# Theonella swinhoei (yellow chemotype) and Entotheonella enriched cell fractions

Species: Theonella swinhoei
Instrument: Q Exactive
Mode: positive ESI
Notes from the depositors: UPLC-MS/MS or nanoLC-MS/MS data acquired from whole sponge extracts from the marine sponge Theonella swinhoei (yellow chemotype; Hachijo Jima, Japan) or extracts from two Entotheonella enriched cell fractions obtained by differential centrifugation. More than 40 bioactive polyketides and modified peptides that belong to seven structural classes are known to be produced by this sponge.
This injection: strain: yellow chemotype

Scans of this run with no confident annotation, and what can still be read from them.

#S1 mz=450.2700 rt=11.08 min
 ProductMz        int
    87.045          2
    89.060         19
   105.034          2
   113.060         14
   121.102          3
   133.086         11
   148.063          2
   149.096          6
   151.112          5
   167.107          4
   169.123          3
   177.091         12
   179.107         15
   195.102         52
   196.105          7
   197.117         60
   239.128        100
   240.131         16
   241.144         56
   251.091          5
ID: Tentative composition C21H40NO9+. The call may need more than this one scan. Confidence 0.53.
Peak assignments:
- 241.144 C13H21O4+
- 239.128 C13H19O4+
- 197.117 C11H17O3+
- 195.102 C11H15O3+
- 179.107 C11H15O2+
- 177.091 C11H13O2+
- 151.112 C10H15O+
- 149.096 C10H13O+
- 113.060 C6H9O2+
- 89.060 C4H9O2+

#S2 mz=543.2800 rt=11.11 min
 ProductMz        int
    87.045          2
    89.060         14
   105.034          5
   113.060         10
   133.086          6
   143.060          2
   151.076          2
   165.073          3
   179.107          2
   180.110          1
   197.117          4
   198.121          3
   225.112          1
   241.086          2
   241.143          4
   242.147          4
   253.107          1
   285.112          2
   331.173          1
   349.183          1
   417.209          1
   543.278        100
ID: Low-mass fragments fit 113.060 C6H9O2+, 89.060 C4H9O2+, 87.045 C4H7O2+. Possible markers: 89.060 (polyethylene glycol unit).

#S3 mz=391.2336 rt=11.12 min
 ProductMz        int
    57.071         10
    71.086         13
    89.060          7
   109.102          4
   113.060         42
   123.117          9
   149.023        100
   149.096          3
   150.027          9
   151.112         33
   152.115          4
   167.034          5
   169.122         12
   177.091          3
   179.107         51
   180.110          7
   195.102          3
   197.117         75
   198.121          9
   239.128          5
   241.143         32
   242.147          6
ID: Low-mass fragments fit 123.117 C9H15+, 113.060 C6H9O2+, 89.060 C4H9O2+, 71.086 C5H11+, 57.071 C4H9+.

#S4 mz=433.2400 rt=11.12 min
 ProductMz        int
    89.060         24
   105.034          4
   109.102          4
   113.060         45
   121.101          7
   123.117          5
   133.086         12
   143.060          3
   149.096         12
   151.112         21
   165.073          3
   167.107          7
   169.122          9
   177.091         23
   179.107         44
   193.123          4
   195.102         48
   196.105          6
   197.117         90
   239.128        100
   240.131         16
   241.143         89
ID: Low-mass fragments fit 123.117 C9H15+, 121.101 C9H13+, 113.060 C6H9O2+, 89.060 C4H9O2+. Possible markers: 89.060 (polyethylene glycol unit).

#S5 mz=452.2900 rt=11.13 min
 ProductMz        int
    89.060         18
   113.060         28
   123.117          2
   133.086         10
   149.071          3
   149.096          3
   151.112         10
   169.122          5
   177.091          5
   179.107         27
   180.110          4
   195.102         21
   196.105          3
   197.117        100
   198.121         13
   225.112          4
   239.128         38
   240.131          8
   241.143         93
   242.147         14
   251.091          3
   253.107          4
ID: Low-mass fragments fit 113.060 C6H9O2+, 89.060 C4H9O2+. Possible markers: 89.060 (polyethylene glycol unit).

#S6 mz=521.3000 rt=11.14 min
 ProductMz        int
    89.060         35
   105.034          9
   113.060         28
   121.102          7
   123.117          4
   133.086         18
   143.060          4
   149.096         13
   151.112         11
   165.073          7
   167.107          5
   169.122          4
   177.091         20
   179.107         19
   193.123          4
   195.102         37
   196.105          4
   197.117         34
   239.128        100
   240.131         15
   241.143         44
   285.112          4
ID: Low-mass fragments fit 121.102 C9H13+, 113.060 C6H9O2+, 89.060 C4H9O2+. Possible markers: 89.060 (polyethylene glycol unit).

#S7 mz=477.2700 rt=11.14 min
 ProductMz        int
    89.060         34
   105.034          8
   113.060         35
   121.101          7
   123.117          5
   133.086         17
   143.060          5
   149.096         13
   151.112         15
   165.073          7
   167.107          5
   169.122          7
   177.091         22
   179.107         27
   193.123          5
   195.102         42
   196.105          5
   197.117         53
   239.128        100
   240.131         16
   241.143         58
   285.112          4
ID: Formula candidates: C23H41O10+ (87% of fragment height). If right, neutral C23H40O10, [M+H]+. If C23H41O10+: assigned ions: 241.143 C13H21O4+, 239.128 C13H19O4+, 197.117 C11H17O3+, 195.102 C11H15O3+, 193.123 C12H17O2+, 179.107 C11H15O2+, 177.091 C11H13O2+, 169.122 C10H17O2+, 167.107 C10H15O2+, 151.112 C10H15O+, 149.096 C10H13O+, 123.117 C9H15+, 121.101 C9H13+, 113.060 C6H9O2+, 105.034 C7H5O+, 89.060 C4H9O2+.

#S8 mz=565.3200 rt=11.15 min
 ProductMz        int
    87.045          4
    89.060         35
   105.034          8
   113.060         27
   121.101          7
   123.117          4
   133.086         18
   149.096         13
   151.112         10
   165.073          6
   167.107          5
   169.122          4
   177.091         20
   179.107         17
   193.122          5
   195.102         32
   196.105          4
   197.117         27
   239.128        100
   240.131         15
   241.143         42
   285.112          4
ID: Low-mass fragments fit 121.101 C9H13+, 113.060 C6H9O2+, 89.060 C4H9O2+. Possible markers: 89.060 (polyethylene glycol unit). Formula candidates: C31H49O7S+ (93% of fragment height).

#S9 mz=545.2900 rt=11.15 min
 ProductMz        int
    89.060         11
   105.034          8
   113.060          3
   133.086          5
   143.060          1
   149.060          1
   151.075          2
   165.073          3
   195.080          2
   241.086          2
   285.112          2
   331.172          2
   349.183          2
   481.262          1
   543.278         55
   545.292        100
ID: Low-mass fragments fit 113.060 C6H9O2+, 89.060 C4H9O2+. Possible markers: 89.060 (polyethylene glycol unit).

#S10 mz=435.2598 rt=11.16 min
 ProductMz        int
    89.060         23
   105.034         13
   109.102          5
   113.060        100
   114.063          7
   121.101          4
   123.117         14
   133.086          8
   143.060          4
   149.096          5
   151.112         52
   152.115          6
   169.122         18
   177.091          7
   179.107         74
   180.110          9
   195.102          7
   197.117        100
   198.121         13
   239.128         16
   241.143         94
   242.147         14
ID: Formula candidates: C21H39O9+ (84% of fragment height). If right, neutral C21H38O9, [M+H]+. If C21H39O9+: fragments: 241.143 C13H21O4+, 239.128 C13H19O4+, 197.117 C11H17O3+, 195.102 C11H15O3+, 179.107 C11H15O2+, 177.091 C11H13O2+, 169.122 C10H17O2+, 151.112 C10H15O+, 149.096 C10H13O+, 123.117 C9H15+, 121.101 C9H13+, 113.060 C6H9O2+, 109.102 C8H13+, 105.034 C7H5O+, 89.060 C4H9O2+.

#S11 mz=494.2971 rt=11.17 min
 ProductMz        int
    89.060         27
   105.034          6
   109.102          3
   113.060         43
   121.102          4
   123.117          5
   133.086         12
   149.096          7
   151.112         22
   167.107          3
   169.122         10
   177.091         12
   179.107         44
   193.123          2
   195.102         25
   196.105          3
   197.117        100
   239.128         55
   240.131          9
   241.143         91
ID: Formula candidates: C23H44NO10+ (94% of fragment height). If right, neutral C23H40O10, [M+NH4]+. If C23H44NO10+: fragment formulas: 241.143 C13H21O4+, 239.128 C13H19O4+, 197.117 C11H17O3+, 195.102 C11H15O3+, 179.107 C11H15O2+, 177.091 C11H13O2+, 169.122 C10H17O2+, 151.112 C10H15O+, 149.096 C10H13O+, 123.117 C9H15+, 113.060 C6H9O2+, 105.034 C7H5O+, 89.060 C4H9O2+.

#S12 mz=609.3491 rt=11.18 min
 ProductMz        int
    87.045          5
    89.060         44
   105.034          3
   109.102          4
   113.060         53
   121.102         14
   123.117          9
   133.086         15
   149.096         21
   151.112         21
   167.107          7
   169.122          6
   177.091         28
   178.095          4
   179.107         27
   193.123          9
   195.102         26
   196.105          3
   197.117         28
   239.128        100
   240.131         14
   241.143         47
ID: Formula candidates: C29H53O13+ (94% of fragment height). If right, neutral C29H52O13, [M+H]+. If C29H53O13+: main product ions: 241.143 C13H21O4+, 239.128 C13H19O4+, 197.117 C11H17O3+, 195.102 C11H15O3+, 193.123 C12H17O2+, 179.107 C11H15O2+, 177.091 C11H13O2+, 169.122 C10H17O2+, 167.107 C10H15O2+, 151.112 C10H15O+, 149.096 C10H13O+, 123.117 C9H15+, 121.102 C9H13+, 113.060 C6H9O2+, 109.102 C8H13+, 89.060 C4H9O2+, 87.045 C4H7O2+.

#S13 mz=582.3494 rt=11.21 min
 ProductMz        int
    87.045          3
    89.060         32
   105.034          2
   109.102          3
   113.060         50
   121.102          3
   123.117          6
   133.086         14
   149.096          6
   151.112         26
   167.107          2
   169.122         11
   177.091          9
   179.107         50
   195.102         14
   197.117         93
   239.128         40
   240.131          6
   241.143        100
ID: Formula candidates: C27H52NO12+ (97% of fragment height). If right, neutral C27H48O12, [M+NH4]+. If C27H52NO12+: peaks explained: 241.143 C13H21O4+, 239.128 C13H19O4+, 197.117 C11H17O3+, 195.102 C11H15O3+, 179.107 C11H15O2+, 177.091 C11H13O2+, 169.122 C10H17O2+, 151.112 C10H15O+, 149.096 C10H13O+, 123.117 C9H15+, 113.060 C6H9O2+, 89.060 C4H9O2+.

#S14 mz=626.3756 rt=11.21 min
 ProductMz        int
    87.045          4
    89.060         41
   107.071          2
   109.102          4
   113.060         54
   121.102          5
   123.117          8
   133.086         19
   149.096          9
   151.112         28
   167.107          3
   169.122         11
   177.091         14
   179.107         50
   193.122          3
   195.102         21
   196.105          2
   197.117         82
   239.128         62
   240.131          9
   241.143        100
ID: Formula candidates: C29H56NO13+ (95% of fragment height). If right, neutral C29H52O13, [M+NH4]+. If C29H56NO13+: main product ions: 241.143 C13H21O4+, 239.128 C13H19O4+, 197.117 C11H17O3+, 195.102 C11H15O3+, 179.107 C11H15O2+, 177.091 C11H13O2+, 169.122 C10H17O2+, 151.112 C10H15O+, 149.096 C10H13O+, 123.117 C9H15+, 121.102 C9H13+, 113.060 C6H9O2+, 89.060 C4H9O2+.

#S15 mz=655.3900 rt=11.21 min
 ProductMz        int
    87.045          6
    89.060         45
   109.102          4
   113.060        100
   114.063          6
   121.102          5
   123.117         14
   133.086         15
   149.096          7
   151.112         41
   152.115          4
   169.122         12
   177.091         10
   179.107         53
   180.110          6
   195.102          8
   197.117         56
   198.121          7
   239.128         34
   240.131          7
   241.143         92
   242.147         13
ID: Low-mass fragments fit 123.117 C9H15+, 121.102 C9H13+, 113.060 C6H9O2+, 89.060 C4H9O2+, 87.045 C4H7O2+. Possible markers: 89.060 (polyethylene glycol unit).

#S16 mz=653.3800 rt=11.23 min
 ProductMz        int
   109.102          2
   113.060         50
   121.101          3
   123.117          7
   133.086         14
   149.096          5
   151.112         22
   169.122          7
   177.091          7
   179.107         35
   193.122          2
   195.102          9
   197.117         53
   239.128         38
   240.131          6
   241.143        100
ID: Low-mass fragments fit 123.117 C9H15+. Formula candidates: C37H53N2O8+ (95% of fragment height).

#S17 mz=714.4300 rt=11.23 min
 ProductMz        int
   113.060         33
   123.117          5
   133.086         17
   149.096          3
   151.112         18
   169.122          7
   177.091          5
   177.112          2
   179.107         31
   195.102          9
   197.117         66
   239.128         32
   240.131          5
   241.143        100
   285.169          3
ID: Low-mass fragments fit 113.060 C6H9O2+. Formula candidates: C33H64NO15+ (97% of fragment height).

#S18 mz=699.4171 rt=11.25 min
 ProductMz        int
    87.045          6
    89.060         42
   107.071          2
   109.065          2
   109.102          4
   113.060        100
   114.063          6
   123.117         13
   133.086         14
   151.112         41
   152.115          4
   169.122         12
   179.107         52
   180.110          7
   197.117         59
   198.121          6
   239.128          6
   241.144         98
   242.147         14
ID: Low-mass fragments fit 123.117 C9H15+, 113.060 C6H9O2+, 89.060 C4H9O2+, 87.045 C4H7O2+. Possible markers: 89.060 (polyethylene glycol unit).

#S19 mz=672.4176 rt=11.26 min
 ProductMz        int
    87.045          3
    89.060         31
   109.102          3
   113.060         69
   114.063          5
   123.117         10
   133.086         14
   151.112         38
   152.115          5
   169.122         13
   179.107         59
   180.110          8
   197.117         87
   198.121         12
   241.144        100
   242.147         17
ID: Tentative composition C31H62NO14+. Confidence 0.61.
Peak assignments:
- 241.144 C13H21O4+
- 197.117 C11H17O3+
- 179.107 C11H15O2+
- 169.122 C10H17O2+
- 151.112 C10H15O+
- 123.117 C9H15+
- 113.060 C6H9O2+
- 89.060 C4H9O2+

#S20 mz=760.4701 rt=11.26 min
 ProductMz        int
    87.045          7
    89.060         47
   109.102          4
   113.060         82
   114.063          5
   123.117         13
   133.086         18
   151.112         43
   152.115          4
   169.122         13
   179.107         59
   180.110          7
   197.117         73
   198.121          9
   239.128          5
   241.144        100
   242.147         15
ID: Low-mass fragments fit 123.117 C9H15+, 113.060 C6H9O2+, 89.060 C4H9O2+, 87.045 C4H7O2+. Possible markers: 89.060 (polyethylene glycol unit).

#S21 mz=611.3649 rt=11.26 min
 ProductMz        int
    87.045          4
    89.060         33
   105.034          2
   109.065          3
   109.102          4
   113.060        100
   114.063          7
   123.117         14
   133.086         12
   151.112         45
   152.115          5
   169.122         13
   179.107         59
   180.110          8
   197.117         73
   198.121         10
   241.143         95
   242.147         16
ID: Low-mass fragments fit 123.117 C9H15+, 113.060 C6H9O2+, 89.060 C4H9O2+. Possible markers: 89.060 (polyethylene glycol unit).

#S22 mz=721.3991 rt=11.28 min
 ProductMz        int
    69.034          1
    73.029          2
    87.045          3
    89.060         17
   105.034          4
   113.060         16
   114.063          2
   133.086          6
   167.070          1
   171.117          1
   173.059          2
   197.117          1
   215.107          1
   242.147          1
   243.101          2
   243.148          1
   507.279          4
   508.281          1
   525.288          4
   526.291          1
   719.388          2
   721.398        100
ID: Low-mass fragments fit 171.117 C13H15+, 113.060 C6H9O2+, 89.060 C4H9O2+, 87.045 C4H7O2+, 73.029 C3H5O2+, 69.034 C4H5O+. Possible markers: 89.060 (polyethylene glycol unit).
